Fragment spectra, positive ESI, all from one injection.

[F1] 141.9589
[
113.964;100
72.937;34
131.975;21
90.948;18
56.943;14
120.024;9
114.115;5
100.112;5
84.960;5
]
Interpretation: Reads as inorganic or metal-containing ion. Estimated probability 0.80. Elutes at 0.1 min.

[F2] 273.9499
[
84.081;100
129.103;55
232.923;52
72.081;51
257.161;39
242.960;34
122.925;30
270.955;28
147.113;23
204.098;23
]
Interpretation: Reads as inorganic or metal-containing ion. Estimated probability 0.80. Elutes at 0.2 min.

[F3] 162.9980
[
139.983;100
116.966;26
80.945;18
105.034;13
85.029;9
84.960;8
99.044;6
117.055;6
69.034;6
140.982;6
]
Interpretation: Reads as inorganic or metal-containing ion. Estimated probability 0.80. Elutes at 0.1 min.

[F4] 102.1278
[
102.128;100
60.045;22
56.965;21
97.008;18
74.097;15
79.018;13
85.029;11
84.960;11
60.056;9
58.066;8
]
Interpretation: Losses from the precursor: C2H4 to 74.097. Ion formula probably C6H16N+. Elutes at 0.1 min.

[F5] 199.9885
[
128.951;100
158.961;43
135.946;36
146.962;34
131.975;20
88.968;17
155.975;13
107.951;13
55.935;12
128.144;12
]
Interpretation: Reads as inorganic or metal-containing ion. Estimated probability 0.80. Elutes at 0.1 min.

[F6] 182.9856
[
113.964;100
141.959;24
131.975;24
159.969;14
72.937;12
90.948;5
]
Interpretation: Reads as inorganic or metal-containing ion. Estimated probability 0.80. Elutes at 0.1 min.

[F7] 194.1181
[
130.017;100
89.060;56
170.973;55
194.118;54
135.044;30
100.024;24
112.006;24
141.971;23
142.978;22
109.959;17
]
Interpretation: Losses from the precursor: C3H9N to 135.044. Ion formula probably C11H16NO2+. This scan alone may not settle the call. Some main peaks are unassigned, so the spectrum may be mixed. Elutes at 0.2 min.

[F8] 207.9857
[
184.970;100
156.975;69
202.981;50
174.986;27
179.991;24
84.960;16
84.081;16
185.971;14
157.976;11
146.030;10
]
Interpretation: Reads as inorganic or metal-containing ion. Estimated probability 0.80. Elutes at 0.2 min.

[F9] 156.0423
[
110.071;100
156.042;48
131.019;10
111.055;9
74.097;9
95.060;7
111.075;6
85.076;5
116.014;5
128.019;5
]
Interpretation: Ion formula probably C5H11KNO2+. Another ion of the same compound would help confirm this. Some main peaks are unassigned, so the spectrum may be mixed. Elutes at 0.2 min.

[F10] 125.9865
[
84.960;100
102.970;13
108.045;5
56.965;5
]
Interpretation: Reads as calcium adduct ion (CaC3H4NO2+). Estimated probability 0.65. Elutes at 0.1 min.

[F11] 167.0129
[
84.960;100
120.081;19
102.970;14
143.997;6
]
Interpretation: Reads as inorganic or metal-containing ion. Estimated probability 0.80. Elutes at 0.1 min.

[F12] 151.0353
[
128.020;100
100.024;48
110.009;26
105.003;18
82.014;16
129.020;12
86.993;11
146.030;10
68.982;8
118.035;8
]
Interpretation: Reads as magnesium adduct ion (MgC5H7N2O2+). Estimated probability 0.79. Elutes at 0.1 min.

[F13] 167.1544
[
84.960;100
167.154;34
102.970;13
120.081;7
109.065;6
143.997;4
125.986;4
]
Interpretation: Ion formula probably C10H19N2+. The call may need more than this one scan. Some main peaks are unassigned, so the spectrum may be mixed. Elutes at 0.1 min.

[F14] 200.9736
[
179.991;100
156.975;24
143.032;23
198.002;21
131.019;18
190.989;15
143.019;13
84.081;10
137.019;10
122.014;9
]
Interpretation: Reads as calcium adduct ion (CaC8H3NO3+). This scan alone may not settle the call. Estimated probability 0.91. Elutes at 0.2 min.

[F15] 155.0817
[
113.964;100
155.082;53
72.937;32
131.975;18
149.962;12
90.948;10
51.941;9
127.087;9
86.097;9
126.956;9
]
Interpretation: C7H11N2O2+; most likely C7H10N2O2 as [M+H]+. No structure assigned. Some main peaks are unassigned, so the spectrum may be mixed. Elutes at 0.1 min.

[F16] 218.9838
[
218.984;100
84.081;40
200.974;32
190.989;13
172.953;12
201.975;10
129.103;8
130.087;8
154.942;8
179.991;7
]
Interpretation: Losses from the precursor: H2O to 200.974, CO to 190.989. Ion formula probably C7H4N2NaO3S+. The call may need more than this one scan. Elutes at 0.2 min.

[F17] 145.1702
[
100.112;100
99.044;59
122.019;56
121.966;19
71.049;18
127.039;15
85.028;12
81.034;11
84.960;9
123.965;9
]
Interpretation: Losses from the precursor: C2H7N to 100.112. C8H21N2+; most likely C8H20N2 as [M+H]+. No structure assigned. Some main peaks are unassigned, so the spectrum may be mixed. Elutes at 0.1 min.

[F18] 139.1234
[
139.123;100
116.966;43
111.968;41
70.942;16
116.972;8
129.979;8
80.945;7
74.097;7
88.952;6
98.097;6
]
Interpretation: Ion formula probably C8H15N2+. The call may need more than this one scan. Elutes at 0.0 min.

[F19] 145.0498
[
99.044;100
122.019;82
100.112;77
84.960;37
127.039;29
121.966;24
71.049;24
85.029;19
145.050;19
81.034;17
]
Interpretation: Losses from the precursor: H2O to 127.039, CH2O2 to 99.044, C2H4O2 to 85.029, C2H2O3 to 71.049. Composition C6H9O4+; not identified further. Some main peaks are unassigned, so the spectrum may be mixed. Elutes at 0.1 min.

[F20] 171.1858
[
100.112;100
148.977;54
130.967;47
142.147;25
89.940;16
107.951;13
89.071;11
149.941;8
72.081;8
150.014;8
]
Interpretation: C10H23N2+; most likely C10H22N2 as [M+H]+. No structure assigned. Some main peaks are unassigned, so the spectrum may be mixed. Elutes at 0.1 min.

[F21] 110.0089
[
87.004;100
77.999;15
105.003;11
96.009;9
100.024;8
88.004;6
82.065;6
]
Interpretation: Reads as magnesium adduct ion (MgC3H4NO2+). Estimated probability 0.94. Elutes at 0.1 min.

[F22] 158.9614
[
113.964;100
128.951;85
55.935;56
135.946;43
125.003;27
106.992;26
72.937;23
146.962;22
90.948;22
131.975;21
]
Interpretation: Reads as inorganic or metal-containing ion. Estimated probability 0.80. Elutes at 0.1 min.

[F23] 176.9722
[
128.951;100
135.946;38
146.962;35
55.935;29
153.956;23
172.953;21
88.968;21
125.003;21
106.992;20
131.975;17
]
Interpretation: Reads as inorganic or metal-containing ion. Estimated probability 0.80. Elutes at 0.1 min.

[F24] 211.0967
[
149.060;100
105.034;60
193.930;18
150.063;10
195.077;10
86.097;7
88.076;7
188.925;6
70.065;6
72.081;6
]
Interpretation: [M+H]+ of C11H14O4; a weak lead is 2-(2-Hydroxyethoxy)ethyl benzoate, O=C(OCCOCCO)c1ccccc1 or something close to it. Estimated probability 0.52. Elutes at 0.2 min.
Ranked candidates for C11H14O4 [M+H]+: 0.44 2-(2-Hydroxyethoxy)ethyl benzoate, O=C(OCCOCCO)c1ccccc1; 0.56 none of these

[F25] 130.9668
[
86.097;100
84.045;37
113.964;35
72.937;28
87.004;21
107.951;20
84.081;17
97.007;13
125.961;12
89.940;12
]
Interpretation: Reads as iron adduct ion (FeC2H5NO2+). Estimated probability 0.97. Elutes at 0.1 min.

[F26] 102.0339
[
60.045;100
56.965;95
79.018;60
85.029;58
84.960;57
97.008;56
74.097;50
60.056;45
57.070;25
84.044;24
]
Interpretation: No annotation. Elutes at 0.1 min.

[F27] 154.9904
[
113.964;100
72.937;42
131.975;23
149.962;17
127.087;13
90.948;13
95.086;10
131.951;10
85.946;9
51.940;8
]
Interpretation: Reads as inorganic or metal-containing ion. Estimated probability 0.80. Elutes at 0.1 min.

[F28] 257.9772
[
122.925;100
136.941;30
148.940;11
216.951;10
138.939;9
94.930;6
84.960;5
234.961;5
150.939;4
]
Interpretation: Reads as inorganic or metal-containing ion. Estimated probability 0.80. Elutes at 0.2 min.

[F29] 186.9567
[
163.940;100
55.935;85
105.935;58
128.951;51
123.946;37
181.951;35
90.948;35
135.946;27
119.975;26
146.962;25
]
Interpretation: Reads as inorganic or metal-containing ion. Estimated probability 0.80. Elutes at 0.1 min.

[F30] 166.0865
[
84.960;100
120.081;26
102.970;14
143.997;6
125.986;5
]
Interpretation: Losses from the precursor: CH2O2 to 120.081. Composition C9H12NO2+; not identified further. Some main peaks are unassigned, so the spectrum may be mixed. Elutes at 0.2 min.
